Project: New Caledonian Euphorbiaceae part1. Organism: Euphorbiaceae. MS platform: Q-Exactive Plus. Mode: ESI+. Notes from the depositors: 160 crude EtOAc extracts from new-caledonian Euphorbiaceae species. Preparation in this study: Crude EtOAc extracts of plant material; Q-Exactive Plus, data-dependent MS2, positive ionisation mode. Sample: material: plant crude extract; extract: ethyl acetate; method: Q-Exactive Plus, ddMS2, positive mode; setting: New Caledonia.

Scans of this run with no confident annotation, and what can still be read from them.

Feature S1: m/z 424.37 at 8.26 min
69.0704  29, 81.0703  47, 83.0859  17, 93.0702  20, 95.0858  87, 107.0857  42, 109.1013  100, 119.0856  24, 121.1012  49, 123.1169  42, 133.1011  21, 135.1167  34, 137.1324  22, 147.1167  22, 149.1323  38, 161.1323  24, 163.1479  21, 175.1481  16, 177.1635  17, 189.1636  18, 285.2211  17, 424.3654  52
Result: Fragments with one fitting formula: 163.1479 C12H19+, 161.1323 C12H17+, 149.1323 C11H17+, 137.1324 C10H17+, 123.1169 C9H15+, 119.0856 C9H11+, 109.1013 C8H13+, 107.0857 C8H11+, 95.0858 C7H11+, 93.0702 C7H9+, 83.0859 C6H11+, 81.0703 C6H9+, 69.0704 C5H9+. No confident formula. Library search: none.

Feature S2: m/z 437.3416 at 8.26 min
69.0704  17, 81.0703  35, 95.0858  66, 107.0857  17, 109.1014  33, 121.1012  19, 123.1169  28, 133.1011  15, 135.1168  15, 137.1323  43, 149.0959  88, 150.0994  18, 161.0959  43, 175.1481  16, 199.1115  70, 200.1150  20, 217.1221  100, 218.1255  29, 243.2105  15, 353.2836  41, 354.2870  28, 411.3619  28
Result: Fragments with one fitting formula: 137.1323 C10H17+, 123.1169 C9H15+, 109.1014 C8H13+, 107.0857 C8H11+, 95.0858 C7H11+, 81.0703 C6H9+, 69.0704 C5H9+. No confident formula. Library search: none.

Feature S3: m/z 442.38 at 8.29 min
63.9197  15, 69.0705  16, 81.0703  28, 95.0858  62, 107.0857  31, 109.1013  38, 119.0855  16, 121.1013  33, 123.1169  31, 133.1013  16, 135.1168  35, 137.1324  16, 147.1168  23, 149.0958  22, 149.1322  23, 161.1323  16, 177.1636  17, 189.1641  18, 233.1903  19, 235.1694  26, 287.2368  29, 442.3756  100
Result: Fragments with one fitting formula: 161.1323 C12H17+, 149.1322 C11H17+, 137.1324 C10H17+, 123.1169 C9H15+, 119.0855 C9H11+, 109.1013 C8H13+, 107.0857 C8H11+, 95.0858 C7H11+, 81.0703 C6H9+, 69.0705 C5H9+. No confident formula. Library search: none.

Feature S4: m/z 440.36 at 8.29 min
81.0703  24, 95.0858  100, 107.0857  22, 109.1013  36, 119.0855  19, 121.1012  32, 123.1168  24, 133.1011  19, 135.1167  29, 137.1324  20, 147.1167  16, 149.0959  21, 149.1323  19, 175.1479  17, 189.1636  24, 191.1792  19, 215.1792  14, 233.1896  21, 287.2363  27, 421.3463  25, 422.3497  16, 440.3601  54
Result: C30H47O2+; most likely C30H46O2 as [M+H]+. No structure assigned. What was isolated is the M+1 isotope of that ion. Confidence 0.71.

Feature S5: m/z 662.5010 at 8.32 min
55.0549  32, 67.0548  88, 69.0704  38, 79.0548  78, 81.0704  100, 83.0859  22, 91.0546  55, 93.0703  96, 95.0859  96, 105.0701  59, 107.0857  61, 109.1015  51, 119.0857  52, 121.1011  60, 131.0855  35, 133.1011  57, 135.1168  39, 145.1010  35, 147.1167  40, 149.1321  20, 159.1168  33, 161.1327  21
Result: Fragments with one fitting formula: 161.1327 C12H17+, 159.1168 C12H15+, 149.1321 C11H17+, 131.0855 C10H11+, 119.0857 C9H11+, 109.1015 C8H13+, 107.0857 C8H11+, 105.0701 C8H9+, 95.0859 C7H11+, 93.0703 C7H9+, 91.0546 C7H7+, 83.0859 C6H11+, 81.0704 C6H9+, 79.0548 C6H7+, 69.0704 C5H9+, 67.0548 C5H7+, 55.0549 C4H7+. No confident formula. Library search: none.

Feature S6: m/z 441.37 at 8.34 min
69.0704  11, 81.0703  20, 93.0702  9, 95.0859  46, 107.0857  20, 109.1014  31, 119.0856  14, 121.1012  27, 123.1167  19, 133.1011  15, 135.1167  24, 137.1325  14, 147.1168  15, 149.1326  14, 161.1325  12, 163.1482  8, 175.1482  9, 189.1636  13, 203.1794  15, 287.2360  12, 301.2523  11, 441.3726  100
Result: Fragments with one fitting formula: 163.1482 C12H19+, 161.1325 C12H17+, 149.1326 C11H17+, 137.1325 C10H17+, 123.1167 C9H15+, 119.0856 C9H11+, 109.1014 C8H13+, 107.0857 C8H11+, 95.0859 C7H11+, 93.0702 C7H9+, 81.0703 C6H9+, 69.0704 C5H9+. No confident formula. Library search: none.

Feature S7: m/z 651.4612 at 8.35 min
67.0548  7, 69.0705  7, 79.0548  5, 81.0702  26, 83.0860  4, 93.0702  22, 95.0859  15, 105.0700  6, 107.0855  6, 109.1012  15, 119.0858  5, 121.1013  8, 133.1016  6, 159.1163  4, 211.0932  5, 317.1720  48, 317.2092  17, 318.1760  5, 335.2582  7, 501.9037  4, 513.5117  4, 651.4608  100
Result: Fragments with one fitting formula: 119.0858 C9H11+, 109.1012 C8H13+, 107.0855 C8H11+, 105.0700 C8H9+, 95.0859 C7H11+, 93.0702 C7H9+, 83.0860 C6H11+, 81.0702 C6H9+, 79.0548 C6H7+, 69.0705 C5H9+, 67.0548 C5H7+. No confident formula. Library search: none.

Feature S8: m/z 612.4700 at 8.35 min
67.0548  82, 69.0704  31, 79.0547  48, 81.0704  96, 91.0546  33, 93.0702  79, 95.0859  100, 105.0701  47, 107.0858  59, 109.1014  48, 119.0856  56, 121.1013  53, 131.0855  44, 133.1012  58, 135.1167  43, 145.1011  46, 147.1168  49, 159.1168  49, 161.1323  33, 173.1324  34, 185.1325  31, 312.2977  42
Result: Composition C39H63O5+; not identified further. What was isolated is the M+1 isotope of that ion. Confidence 0.95.
